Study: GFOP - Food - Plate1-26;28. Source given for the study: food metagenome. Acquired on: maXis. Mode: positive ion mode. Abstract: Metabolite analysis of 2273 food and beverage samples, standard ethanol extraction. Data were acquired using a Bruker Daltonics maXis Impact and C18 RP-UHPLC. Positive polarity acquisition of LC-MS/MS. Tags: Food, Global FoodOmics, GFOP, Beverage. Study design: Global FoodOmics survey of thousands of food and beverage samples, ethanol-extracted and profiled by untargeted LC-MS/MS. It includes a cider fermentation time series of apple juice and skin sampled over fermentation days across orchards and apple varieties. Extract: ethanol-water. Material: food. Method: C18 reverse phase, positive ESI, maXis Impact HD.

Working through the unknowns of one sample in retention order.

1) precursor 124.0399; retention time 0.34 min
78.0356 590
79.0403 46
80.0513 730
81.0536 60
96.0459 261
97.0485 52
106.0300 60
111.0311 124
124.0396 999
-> Ion formula probably C6H6NO2+. Possibly formed in the source.

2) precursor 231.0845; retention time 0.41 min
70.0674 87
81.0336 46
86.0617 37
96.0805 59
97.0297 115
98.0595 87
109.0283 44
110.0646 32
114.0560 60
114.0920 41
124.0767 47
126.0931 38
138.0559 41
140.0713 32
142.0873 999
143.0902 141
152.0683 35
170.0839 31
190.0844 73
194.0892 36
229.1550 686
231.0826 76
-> Ion formula probably C8H16NaO6+. Another ion of the same compound would help confirm this. Some main peaks are unassigned, so the spectrum may be mixed.

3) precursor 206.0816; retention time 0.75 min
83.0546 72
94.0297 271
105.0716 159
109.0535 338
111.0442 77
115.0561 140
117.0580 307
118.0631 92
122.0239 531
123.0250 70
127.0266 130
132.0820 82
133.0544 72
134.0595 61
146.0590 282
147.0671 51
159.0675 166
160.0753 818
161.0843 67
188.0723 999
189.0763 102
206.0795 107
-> Ion C11H12NO3+, likely [M+H]+ of C11H11NO3; structure open. (p = 0.85).
Ranked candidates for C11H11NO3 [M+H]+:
- C#CCCC(=O)Nc1c(O)cccc1O (in silico), p=14%
- 3-[(4-hydroxyanilino)methylidene]oxolan-2-one, O=C1OCCC1=CNc1ccc(O)cc1, p=5%
- something else, p=81%
Assigned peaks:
- m/z 94.0297 C5H4NO+
- m/z 109.0535 C6H7NO+•
- m/z 111.0442 C6H7O2+ (loss of C5H5NO)
- m/z 117.0580 C8H7N+•
- m/z 122.0239 C6H4NO2+ (loss of C5H8O)
- m/z 127.0266 C5H5NO3+•
- m/z 132.0820 C9H10N+ (loss of C2H2O3)
- m/z 188.0723 C11H10NO2+ (loss of H2O)

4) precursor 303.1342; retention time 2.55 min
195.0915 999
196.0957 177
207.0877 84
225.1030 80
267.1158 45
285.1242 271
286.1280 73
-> The ion is C16H19N2O4+. This scan alone may not settle the call.

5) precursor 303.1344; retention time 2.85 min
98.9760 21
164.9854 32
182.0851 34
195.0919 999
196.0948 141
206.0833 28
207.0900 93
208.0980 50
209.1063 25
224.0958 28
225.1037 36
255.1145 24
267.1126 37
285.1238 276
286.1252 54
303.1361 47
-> Tentatively Aspergillspin B, OCC(O)C(O)CC(O)c1nccc2c1[nH]c1ccccc12 (C16H18N2O4, [M+H]+). Class: Harmala alkaloids. (p = 0.63).
Ranked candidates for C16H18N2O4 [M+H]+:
- Aspergillspin B, OCC(O)C(O)CC(O)c1nccc2c1[nH]c1ccccc12, p=63%
- something else, p=37%
Assigned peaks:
- m/z 195.0919 C13H11N2+
- m/z 208.0980 C11H14NO3+ (loss of C5H5NO)
- m/z 285.1238 C16H17N2O3+ (loss of H2O)
- m/z 303.1361 precursor

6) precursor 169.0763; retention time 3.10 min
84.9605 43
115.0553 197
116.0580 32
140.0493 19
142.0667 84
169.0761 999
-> Ion C11H9N2+, likely [M+H]+ of C11H8N2; structure open. This scan alone may not settle the call. (p = 0.90).
Ranked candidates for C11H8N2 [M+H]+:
- Norharman, c1ccc2c(c1)[nH]c1cnccc12, p=35%
- Carboline, c1ccc2c(c1)[nH]c1ncccc12, p=11%
- something else, p=54%
Assigned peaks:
- m/z 115.0553 C9H7+ (loss of C2H2N2)
- m/z 140.0493 C10H6N+ (loss of CH3N)
- m/z 142.0667 C10H8N+ (loss of HCN)
- m/z 169.0761 precursor

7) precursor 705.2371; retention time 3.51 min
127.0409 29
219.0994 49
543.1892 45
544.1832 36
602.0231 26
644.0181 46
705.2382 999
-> Ion formula probably C32H42NaO16+. (p = 0.71).
Ranked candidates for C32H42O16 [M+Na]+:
- COc1cc(CC2COC(=O)C2Cc2ccc(OC3OC(CO)C(O)C(O)C3O)c(OC)c2)ccc1OC1OC(CO)C(O)C(O)C1O, p=13%
- something else, p=87%
Assigned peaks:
- m/z 219.0994 C11H16NaO3+
- m/z 544.1832 C24H32O14+•
- m/z 705.2382 precursor

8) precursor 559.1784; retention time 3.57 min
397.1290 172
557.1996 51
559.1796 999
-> The ion is C26H32NaO12+. This scan alone may not settle the call. (p = 0.96).
Ranked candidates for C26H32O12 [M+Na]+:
- CC(C)(O)CCc1c(OC2OC(CO)C(O)C(O)C2O)cc(O)c2c1OC(c1ccc(O)cc1)C(O)C2=O, p=5%
- CC(C)(O)CCc1c(OC2OC(CO)C(O)C(O)C2O)cc2c(c1O)C(=O)C(O)C(c1ccc(O)cc1)O2, p=4%
- CC(C(O)c1ccc2c(c1)OCO2)C(C)C(O)c1cc2c(cc1OC1OC(CO)C(O)C(O)C1O)OCO2 (in silico), p=3%
- something else, p=88%
Assigned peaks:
- m/z 397.1290 C20H22NaO7+
- m/z 559.1796 precursor

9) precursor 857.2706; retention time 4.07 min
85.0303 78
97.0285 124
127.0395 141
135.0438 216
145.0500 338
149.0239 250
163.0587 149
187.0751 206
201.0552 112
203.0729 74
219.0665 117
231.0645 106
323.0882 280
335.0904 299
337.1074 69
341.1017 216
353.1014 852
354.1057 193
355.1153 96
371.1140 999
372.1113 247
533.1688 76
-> [M+H]+ of C38H48O22; a weak lead is O=C(c1ccc2c(c1)OCO2)C1COC(c2ccc3c(c2)OCO3)C1COC1OC(CO)C(OC2OC(CO)C(OC3OC(CO)C(O)C(O)C3O)C(O)C2O)C(O)C1O or something close to it. (p = 0.52).
Assigned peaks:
- m/z 97.0285 C5H5O2+
- m/z 127.0395 C6H7O3+
- m/z 135.0438 C8H7O2+
- m/z 145.0500 C6H9O4+
- m/z 149.0239 C8H5O3+
- m/z 201.0552 C12H9O3+
- m/z 219.0665 C12H11O4+
- m/z 337.1074 C20H17O5+
- m/z 355.1153 C27H15O+
- m/z 371.1140 C20H19O7+
- m/z 533.1688 C26H29O12+

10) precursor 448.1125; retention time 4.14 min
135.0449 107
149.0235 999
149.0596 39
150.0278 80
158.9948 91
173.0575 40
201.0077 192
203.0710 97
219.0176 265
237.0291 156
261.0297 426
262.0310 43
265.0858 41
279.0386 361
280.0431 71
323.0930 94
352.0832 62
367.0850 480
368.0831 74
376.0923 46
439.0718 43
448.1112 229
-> Candidate ion formulas, none certain: C16H23N3O10P+ (90% of fragment height).

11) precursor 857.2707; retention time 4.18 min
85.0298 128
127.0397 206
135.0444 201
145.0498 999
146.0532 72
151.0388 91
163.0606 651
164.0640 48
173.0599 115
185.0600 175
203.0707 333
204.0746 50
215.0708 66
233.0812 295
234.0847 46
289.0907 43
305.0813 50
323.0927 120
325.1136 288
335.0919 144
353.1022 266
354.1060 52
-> [M+H]+ of C38H48O22; a weak lead is OCC1OC(OCC2OC(Oc3cc4c(cc3C3OCC5C(c6ccc7c(c6)OCO7)OCC35)OCO4)C(OC3OC(CO)C(O)C(O)C3O)C(O)C2O)C(O)C(O)C1O or something close to it. (p = 0.52).
Ranked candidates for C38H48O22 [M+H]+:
- OCC1OC(OCC2OC(Oc3cc4c(cc3C3OCC5C(c6ccc7c(c6)OCO7)OCC35)OCO4)C(OC3OC(CO)C(O)C(O)C3O)C(O)C2O)C(O)C(O)C1O, p=27%
- OCC1OC(OCC2OC(Oc3cc4c(cc3C3OCC5C(c6ccc7c(c6)OCO7)OCC35)OCO4)C(O)C(OC3OC(CO)C(O)C(O)C3O)C2O)C(O)C(O)C1O, p=12%
- OCC1OC(OCC2OC(OCC3OC(Oc4cc5c(cc4C4OCC6C(c7ccc8c(c7)OCO8)OCC46)OCO5)C(O)C(O)C3O)C(O)C(O)C2O)C(O)C(O)C1O, p=7%
- something else, p=54%
Assigned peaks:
- m/z 85.0298 C4H5O2+
- m/z 127.0397 C6H7O3+
- m/z 135.0444 C8H7O2+
- m/z 145.0498 C6H9O4+
- m/z 151.0388 C8H7O3+
- m/z 163.0606 C6H11O5+
- m/z 173.0599 C11H9O2+
- m/z 185.0600 C12H9O2+
- m/z 203.0707 C12H11O3+
- m/z 215.0708 C13H11O3+
- m/z 233.0812 C13H13O4+
- m/z 305.0813 C19H13O4+
- m/z 323.0927 C19H15O5+
- m/z 325.1136 C12H21O10+
- m/z 335.0919 C20H15O5+
- m/z 353.1022 C20H17O6+

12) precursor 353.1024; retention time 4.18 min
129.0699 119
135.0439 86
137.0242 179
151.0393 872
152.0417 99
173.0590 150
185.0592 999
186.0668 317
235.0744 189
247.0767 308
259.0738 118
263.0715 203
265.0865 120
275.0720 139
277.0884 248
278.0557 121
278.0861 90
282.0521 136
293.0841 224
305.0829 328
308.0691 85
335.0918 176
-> The ion is C20H17O6+. (p = 1.00).
Assigned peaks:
- m/z 129.0699 C10H9+
- m/z 135.0439 C8H7O2+
- m/z 137.0242 C7H5O3+
- m/z 151.0393 C8H7O3+
- m/z 247.0767 C17H11O2+
- m/z 263.0715 C17H11O3+ (loss of C3H6O3)
- m/z 265.0865 C17H13O3+ (loss of C3H4O3)
- m/z 275.0720 C18H11O3+ (loss of C2H6O3)
- m/z 277.0884 C18H13O3+ (loss of C2H4O3)
- m/z 305.0829 C19H13O4+ (loss of CH4O2)
- m/z 335.0918 C20H15O5+ (loss of H2O)

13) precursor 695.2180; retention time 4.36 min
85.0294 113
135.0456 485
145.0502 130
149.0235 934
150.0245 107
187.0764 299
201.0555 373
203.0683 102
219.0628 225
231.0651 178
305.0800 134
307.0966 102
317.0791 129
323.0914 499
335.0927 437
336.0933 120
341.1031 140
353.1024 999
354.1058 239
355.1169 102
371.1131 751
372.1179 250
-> [M+H]+ of C32H38O17; a weak lead is O=C(c1ccc2c(c1)OCO2)C1COC(c2ccc3c(c2)OCO3)C1COC1OC(CO)C(OC2OC(CO)C(O)C(O)C2O)C(O)C1O or something close to it. Class: Lignan glycosides. (p = 0.52).
Assigned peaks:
- m/z 85.0294 C4H5O2+
- m/z 135.0456 C8H7O2+
- m/z 145.0502 C6H9O4+
- m/z 149.0235 C8H5O3+
- m/z 187.0764 C12H11O2+
- m/z 201.0555 C12H9O3+
- m/z 307.0966 C19H15O4+
- m/z 323.0914 C19H15O5+
- m/z 335.0927 C20H15O5+
- m/z 341.1031 C19H17O6+
- m/z 353.1024 C20H17O6+
- m/z 371.1131 C20H19O7+

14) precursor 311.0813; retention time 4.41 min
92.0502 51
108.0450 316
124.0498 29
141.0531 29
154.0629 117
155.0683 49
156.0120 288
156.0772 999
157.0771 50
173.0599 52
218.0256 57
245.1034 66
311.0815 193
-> [M+H]+ of C12H14N4O4S, probably Sulfadimethoxine, COc1cc(NS(=O)(=O)c2ccc(N)cc2)nc(OC)n1. (p = 0.78).
Ranked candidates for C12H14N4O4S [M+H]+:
- Sulfadimethoxine, COc1cc(NS(=O)(=O)c2ccc(N)cc2)nc(OC)n1, p=78%
- sulphamoprine, COc1cc(OC)nc(NS(=O)(=O)c2ccc(N)cc2)n1, p=9%
- Sulfadoxine, COc1ncnc(NS(=O)(=O)c2ccc(N)cc2)c1OC, p=5%
- something else, p=8%
Assigned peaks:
- m/z 92.0502 C6H6N+ from *c1ccc(N)cc1
- m/z 108.0450 C6H6NO+
- m/z 154.0629 C8H10O3+•
- m/z 156.0120 C6H6NO2S+ from *S(=O)(=O)c1ccc(N)cc1
- m/z 156.0772 C6H10N3O2+ from *Nc1cc(OC)nc(OC)n1
- m/z 157.0771 C10H9N2+
- m/z 245.1034 C12H13N4O2+ (loss of H2O2S)
- m/z 311.0815 precursor

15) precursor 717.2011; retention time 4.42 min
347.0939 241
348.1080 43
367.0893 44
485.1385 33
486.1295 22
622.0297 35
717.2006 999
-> Ion formula probably C32H38NaO17+. (p = 0.82).
Ranked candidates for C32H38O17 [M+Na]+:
- Neocuscutoside C, OCC1OC(OCC2OC(Oc3cc4c(cc3C3OCC5C(c6ccc7c(c6)OCO7)OCC35)OCO4)C(O)C(O)C2O)C(O)C(O)C1O, p=12%
- Sesaminol glucosyl-(1->2)-glucoside, OCC1OC(OC2C(Oc3cc4c(cc3C3OCC5C(c6ccc7c(c6)OCO7)OCC35)OCO4)OC(CO)C(O)C2O)C(O)C(O)C1O, p=10%
- something else, p=78%
Assigned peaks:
- m/z 347.0939 C21H15O5+
- m/z 348.1080 C14H20O10+•
- m/z 367.0893 C13H19O12+
- m/z 717.2006 precursor

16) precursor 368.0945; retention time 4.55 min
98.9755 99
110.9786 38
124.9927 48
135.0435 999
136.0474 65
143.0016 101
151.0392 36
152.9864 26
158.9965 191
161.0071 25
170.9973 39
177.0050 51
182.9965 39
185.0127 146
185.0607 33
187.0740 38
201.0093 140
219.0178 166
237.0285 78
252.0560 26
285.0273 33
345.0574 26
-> Candidate ion formulas, none certain: C12H22N3O6S2+ (92% of fragment height).

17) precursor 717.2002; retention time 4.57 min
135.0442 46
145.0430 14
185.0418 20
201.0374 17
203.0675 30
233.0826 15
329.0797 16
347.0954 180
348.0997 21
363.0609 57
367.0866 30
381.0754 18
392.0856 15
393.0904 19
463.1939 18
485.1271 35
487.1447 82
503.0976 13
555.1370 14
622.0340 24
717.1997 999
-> [M+Na]+ of C32H38O17; a weak lead is Sesaminol glucosyl-(1->2)-glucoside, OCC1OC(OC2C(Oc3cc4c(cc3C3OCC5C(c6ccc7c(c6)OCO7)OCC35)OCO4)OC(CO)C(O)C2O)C(O)C(O)C1O or something close to it. (p = 0.51).
Ranked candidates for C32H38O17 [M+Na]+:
- Sesaminol glucosyl-(1->2)-glucoside, OCC1OC(OC2C(Oc3cc4c(cc3C3OCC5C(c6ccc7c(c6)OCO7)OCC35)OCO4)OC(CO)C(O)C2O)C(O)C(O)C1O, p=20%
- Neocuscutoside C, OCC1OC(OCC2OC(Oc3cc4c(cc3C3OCC5C(c6ccc7c(c6)OCO7)OCC35)OCO4)C(O)C(O)C2O)C(O)C(O)C1O, p=5%
- OCC1OC(OC2C(CO)OC(Oc3cc4c(cc3C3OCC5C(c6ccc7c(c6)OCO7)OCC35)OCO4)C(O)C2O)C(O)C(O)C1O, p=4%
- OCC1OC(OC2C(O)C(CO)OC(Oc3cc4c(cc3C3OCC5C(c6ccc7c(c6)OCO7)OCC35)OCO4)C2O)C(O)C(O)C1O, p=4%
- something else, p=67%
Assigned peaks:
- m/z 135.0442 C8H7O2+
- m/z 201.0374 C6H10NaO6+
- m/z 233.0826 C13H13O4+
- m/z 329.0797 C19H14NaO4+
- m/z 347.0954 C12H20NaO10+
- m/z 367.0866 C11H20NaO12+
- m/z 485.1271 C19H26NaO13+
- m/z 717.1997 precursor

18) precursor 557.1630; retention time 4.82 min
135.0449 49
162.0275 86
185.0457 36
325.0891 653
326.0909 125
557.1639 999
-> Candidate ion formulas, none certain: C23H29N2O14+ (100% of fragment height).

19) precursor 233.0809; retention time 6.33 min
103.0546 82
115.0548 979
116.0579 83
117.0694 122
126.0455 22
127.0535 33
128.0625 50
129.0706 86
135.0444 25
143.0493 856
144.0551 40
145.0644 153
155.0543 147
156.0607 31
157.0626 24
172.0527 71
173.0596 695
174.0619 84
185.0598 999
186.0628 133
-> Ion C13H13O4+, likely [M+H]+ of C13H12O4; structure open. (p = 0.74).
Ranked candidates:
- Samin, OC1OCC2C(c3ccc4c(c3)OCO4)OCC12 as [M+H-H2O]+, p=8%
- O=C1CC(C=Cc2ccc3c(c2)OCO3)CO1 as [M+H]+ (in silico), p=4%
- 5-(1,3-benzodioxol-5-yl)-3-methylpenta-2,4-dienoic acid, CC(C=Cc1ccc2c(c1)OCO2)=CC(=O)O as [M+H]+, p=4%
- something else, p=84%
Assigned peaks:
- m/z 103.0546 C8H7+
- m/z 115.0548 C9H7+
- m/z 129.0706 C10H9+
- m/z 143.0493 C10H7O+ (loss of C3H6O3)
- m/z 173.0596 C11H9O2+ (loss of C2H4O2)
- m/z 185.0598 C12H9O2+ (loss of CH4O2)

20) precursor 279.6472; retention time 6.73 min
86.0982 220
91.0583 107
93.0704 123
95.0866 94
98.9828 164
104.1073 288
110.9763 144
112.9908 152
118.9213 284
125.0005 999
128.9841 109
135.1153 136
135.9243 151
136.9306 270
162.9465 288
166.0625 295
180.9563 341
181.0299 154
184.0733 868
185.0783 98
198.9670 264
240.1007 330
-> Unassigned.

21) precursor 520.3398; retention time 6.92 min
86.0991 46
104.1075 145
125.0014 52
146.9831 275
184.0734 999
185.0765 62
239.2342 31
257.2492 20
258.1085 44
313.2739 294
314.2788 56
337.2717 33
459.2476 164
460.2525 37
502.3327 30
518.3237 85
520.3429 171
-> Ion formula probably C26H51NO7P+. This spectrum alone may not be enough to confirm it. (p = 0.54).
Assigned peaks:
- m/z 104.1075 C5H14NO+
- m/z 125.0014 C2H6O4P+
- m/z 184.0734 C5H15NO4P+
- m/z 313.2739 C19H37O3+
- m/z 520.3429 precursor

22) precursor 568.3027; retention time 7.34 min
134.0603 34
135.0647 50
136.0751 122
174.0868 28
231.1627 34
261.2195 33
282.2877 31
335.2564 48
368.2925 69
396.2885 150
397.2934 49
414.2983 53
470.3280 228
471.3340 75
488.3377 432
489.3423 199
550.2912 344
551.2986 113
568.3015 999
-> Mass differences fit HPO3 to 488.3377, H3PO4 to 470.3280.
